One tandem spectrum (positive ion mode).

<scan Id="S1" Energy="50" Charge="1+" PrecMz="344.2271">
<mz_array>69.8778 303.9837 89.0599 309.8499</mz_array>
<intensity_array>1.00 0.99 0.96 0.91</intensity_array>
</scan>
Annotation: Best ion formula, uncertain: C14H34NO8+. Some main peaks are unassigned, so the spectrum may be mixed. Eluted at 16.9 min.

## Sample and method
Acquired on: Thermo Orbitrap Exploris 240
Run details: run type: blank
Study: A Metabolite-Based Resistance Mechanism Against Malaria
